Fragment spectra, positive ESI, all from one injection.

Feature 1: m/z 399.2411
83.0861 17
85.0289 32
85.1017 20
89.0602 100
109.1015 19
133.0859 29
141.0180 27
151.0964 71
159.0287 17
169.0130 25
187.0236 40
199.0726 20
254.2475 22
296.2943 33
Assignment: Main product ions: 151.0964 C6H15O4+, 89.0602 C4H9O2+, 85.0289 C4H5O2+. Likely formula C18H38O7S ([M+H]+, ion C18H39O7S+). Likely class: Organic sulfuric acids and derivatives. (p = 0.80). It comes off at 325 s.
Ranked candidates for C18H38O7S [M+H]+: 2-[2-(2-dodecoxyethoxy)ethoxy]ethyl hydrogen sulfate, CCCCCCCCCCCCOCCOCCOCCOS(=O)(=O)O (0.49); none of these (0.51)

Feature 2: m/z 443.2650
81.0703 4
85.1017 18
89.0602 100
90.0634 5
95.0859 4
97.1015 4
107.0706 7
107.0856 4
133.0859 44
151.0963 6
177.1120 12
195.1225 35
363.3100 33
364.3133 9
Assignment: Losses from the precursor: SO3 to 363.3100. Fragment formulas: 363.3100 C20H43O5+, 195.1225 C8H19O5+, 177.1120 C8H17O4+, 133.0859 C6H13O3+, 89.0602 C4H9O2+, 85.1017 C6H13+. [M+H]+ of C20H42O8S; probably CCCCCCCCCCCCOCCOCCOCCOCCOS(=O)(=O)O or a near isomer. Likely class: Organic sulfuric acids and derivatives. (p = 0.72). It comes off at 326 s.
Ranked candidates for C20H42O8S [M+H]+: CCCCCCCCCCCCOCCOCCOCCOCCOS(=O)(=O)O (0.72); none of these (0.28)

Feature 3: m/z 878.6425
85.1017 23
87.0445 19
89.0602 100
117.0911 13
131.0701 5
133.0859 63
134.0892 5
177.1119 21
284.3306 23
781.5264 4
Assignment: Best ion formula, uncertain: C43H92NO16+. (p = 0.71). It comes off at 328 s.

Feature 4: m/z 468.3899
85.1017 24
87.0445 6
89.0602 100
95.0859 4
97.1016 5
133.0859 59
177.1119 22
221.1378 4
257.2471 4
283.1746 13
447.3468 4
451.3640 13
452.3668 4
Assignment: Losses from the precursor: NH3 to 451.3640. Assigned ions: 451.3640 C24H51O7+, 283.1746 C12H27O7+, 87.0445 C4H7O2+, 85.1017 C6H13+. Likely formula C24H50O7 ([M+NH4]+, ion C24H54NO7+). Likely class: Organooxygen compounds. (p = 0.80). It comes off at 326 s.
Ranked candidates for C24H50O7 [M+NH4]+: Hexaethylene glycol monododecyl ether, CCCCCCCCCCCCOCCOCCOCCOCCOCCOCCO (0.38); CCCCCCCCCCC(C)OCCOCCOCCOCCOCCOCCO (in silico) (0.05); none of these (0.57)

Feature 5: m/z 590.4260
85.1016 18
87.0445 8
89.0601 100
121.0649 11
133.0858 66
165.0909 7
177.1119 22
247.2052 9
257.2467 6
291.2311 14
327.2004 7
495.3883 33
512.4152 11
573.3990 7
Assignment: Peaks explained: 495.3883 C26H55O8+, 291.2311 C19H31O2+, 85.1016 C6H13+. [M+NH4]+ of C31H56O9; a weak lead is CCCCCCCCCc1ccc(OCCOCCOCCOCCOCCOCCOCCOCCO)cc1 or something close to it. Likely class: Phenol ethers. (p = 0.51). It comes off at 327 s.
Ranked candidates for C31H56O9 [M+NH4]+: CCCCCCCCCc1ccc(OCCOCCOCCOCCOCCOCCOCCOCCO)cc1 (0.34); CCCCCCCCCc1ccccc1OCCOCCOCCOCCOCCOCCOCCOCCO (0.07); CCCCCCC(C)(C)c1ccc(OCCOCCOCCOCCOCCOCCOCCOCCO)cc1 (0.04); none of these (0.55)

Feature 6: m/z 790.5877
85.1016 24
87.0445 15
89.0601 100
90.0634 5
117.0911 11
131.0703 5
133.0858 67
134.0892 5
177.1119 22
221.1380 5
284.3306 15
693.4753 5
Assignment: Fragment formulas: 177.1119 C8H17O4+, 133.0858 C6H13O3+, 89.0601 C4H9O2+, 85.1016 C6H13+. Likely formula C39H80O14 ([M+NH4]+, ion C39H84NO14+). (p = 0.83). It comes off at 327 s.
Ranked candidates for C39H80O14 [M+NH4]+: CCCCCCCCCCCCCOCCOCCOCCOCCOCCOCCOCCOCCOCCOCCOCCOCCOCCO (0.45); CC(C)CCCCCCCCCCOCCOCCOCCOCCOCCOCCOCCOCCOCCOCCOCCOCCOCCO (0.05); none of these (0.50)

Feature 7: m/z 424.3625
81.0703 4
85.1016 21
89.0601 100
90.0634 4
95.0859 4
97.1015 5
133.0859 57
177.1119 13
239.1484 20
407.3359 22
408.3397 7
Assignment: Losses from the precursor: NH3 to 407.3359. Main product ions: 407.3359 C22H47O6+, 239.1484 C10H23O6+, 97.1015 C7H13+, 95.0859 C7H11+, 85.1016 C6H13+, 81.0703 C6H9+. [M+NH4]+ of C22H46O6; probably Laureth-5, CCCCCCCCCCCCOCCOCCOCCOCCOCCO or a near isomer. Likely class: Organooxygen compounds. (p = 0.80). It comes off at 326 s.
Ranked candidates for C22H46O6 [M+NH4]+: Laureth-5, CCCCCCCCCCCCOCCOCCOCCOCCOCCO (0.80); none of these (0.20)

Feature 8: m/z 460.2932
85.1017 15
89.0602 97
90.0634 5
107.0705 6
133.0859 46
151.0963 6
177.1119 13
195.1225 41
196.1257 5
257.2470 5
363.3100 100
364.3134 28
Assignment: Main product ions: 363.3100 C20H43O5+, 133.0859 C6H13O3+, 89.0602 C4H9O2+. [M+NH4]+ of C20H42O8S; probably CCCCCCCCCCCCOCCOCCOCCOCCOS(=O)(=O)O or a near isomer. Likely class: Organic sulfuric acids and derivatives. (p = 0.75). It comes off at 325 s.
Ranked candidates for C20H42O8S [M+NH4]+: CCCCCCCCCCCCOCCOCCOCCOCCOS(=O)(=O)O (0.75); none of these (0.25)

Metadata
Organism or sample type: Homo sapiens
Acquired on: Q Exactive
Preparation in this study: Prewashed swabs wetted with 50% ethanol; extracts analyzed by data dependent LC-MS/MS on a Q Exactive.
Study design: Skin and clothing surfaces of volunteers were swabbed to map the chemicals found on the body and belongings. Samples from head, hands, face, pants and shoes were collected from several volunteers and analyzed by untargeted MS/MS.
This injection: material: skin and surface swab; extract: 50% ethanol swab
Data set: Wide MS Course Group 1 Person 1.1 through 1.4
